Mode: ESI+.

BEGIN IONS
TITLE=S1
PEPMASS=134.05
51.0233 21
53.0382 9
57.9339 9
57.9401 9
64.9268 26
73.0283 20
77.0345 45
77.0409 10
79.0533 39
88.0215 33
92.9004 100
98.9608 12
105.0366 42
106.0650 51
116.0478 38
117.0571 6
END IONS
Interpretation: Reads as inorganic or metal-containing ion. This scan alone may not settle the call. tR 5.5 min.

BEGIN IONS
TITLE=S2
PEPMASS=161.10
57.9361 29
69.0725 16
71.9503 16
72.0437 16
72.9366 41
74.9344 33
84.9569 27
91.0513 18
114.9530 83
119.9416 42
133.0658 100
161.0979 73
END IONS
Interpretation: Reads as inorganic or metal-containing ion. This scan alone may not settle the call. tR 5.5 min.

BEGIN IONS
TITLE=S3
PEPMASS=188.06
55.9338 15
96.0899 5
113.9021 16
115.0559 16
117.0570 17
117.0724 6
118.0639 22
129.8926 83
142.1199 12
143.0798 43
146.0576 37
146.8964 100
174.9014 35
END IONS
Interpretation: Reads as inorganic or metal-containing ion. This scan alone may not settle the call. tR 5.5 min.

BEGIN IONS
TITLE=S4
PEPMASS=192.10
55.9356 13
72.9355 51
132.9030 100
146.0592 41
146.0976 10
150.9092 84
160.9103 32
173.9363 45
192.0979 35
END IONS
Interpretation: Reads as inorganic or metal-containing ion. This scan alone may not settle the call. tR 5.5 min.

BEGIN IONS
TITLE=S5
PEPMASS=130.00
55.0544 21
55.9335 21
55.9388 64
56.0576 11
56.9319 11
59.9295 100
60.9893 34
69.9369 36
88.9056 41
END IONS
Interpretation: Reads as inorganic or metal-containing ion. This scan alone may not settle the call. tR 5.6 min.

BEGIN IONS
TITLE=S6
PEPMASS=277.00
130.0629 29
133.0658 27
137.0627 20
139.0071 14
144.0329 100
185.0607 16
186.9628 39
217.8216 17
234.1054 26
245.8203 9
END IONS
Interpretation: Reads as inorganic or metal-containing ion. This scan alone may not settle the call. tR 5.6 min.

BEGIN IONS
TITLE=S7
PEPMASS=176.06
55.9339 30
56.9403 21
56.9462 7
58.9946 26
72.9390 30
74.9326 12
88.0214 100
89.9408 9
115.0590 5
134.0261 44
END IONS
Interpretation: Reads as inorganic or metal-containing ion. This scan alone may not settle the call. tR 5.5 min.

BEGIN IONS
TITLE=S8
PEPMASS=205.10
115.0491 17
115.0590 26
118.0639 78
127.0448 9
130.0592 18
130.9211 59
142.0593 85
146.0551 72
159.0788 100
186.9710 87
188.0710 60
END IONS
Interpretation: Reads as inorganic or metal-containing ion. This scan alone may not settle the call. tR 5.6 min.

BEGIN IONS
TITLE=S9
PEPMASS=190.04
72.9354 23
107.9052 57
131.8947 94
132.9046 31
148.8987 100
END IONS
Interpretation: Reads as inorganic or metal-containing ion. This scan alone may not settle the call. tR 5.5 min.

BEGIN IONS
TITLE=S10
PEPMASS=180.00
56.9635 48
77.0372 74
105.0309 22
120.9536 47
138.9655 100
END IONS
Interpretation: Reads as inorganic or metal-containing ion. This scan alone may not settle the call. tR 5.6 min.

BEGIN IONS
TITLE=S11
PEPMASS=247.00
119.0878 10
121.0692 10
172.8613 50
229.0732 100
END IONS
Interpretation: Reads as inorganic or metal-containing ion. This scan alone may not settle the call. tR 5.5 min.

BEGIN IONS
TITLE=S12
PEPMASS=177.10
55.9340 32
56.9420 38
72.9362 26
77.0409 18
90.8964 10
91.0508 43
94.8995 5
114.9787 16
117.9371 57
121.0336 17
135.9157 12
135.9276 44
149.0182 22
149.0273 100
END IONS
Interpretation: Reads as inorganic or metal-containing ion. This scan alone may not settle the call. tR 5.5 min.

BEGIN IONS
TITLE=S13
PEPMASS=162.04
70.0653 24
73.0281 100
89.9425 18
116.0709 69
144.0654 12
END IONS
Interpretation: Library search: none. No confident formula. By mass alone: 73.0281 C3H5O2+. tR 5.5 min.

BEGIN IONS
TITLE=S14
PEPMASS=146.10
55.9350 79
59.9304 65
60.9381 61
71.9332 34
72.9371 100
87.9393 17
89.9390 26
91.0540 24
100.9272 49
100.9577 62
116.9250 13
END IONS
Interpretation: Reads as inorganic or metal-containing ion. tR 5.5 min.

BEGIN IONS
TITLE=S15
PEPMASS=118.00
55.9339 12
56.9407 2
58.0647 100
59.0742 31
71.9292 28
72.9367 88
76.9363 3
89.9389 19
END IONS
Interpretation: Reads as inorganic or metal-containing ion. tR 5.6 min.

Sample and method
Source: Mus musculus
MS platform: ABI Sciex 5600 TripleTOF
Genotype: Ahr heterozygous (Ahr+/-)
Treatment: none (chow diet)
Material: serum
This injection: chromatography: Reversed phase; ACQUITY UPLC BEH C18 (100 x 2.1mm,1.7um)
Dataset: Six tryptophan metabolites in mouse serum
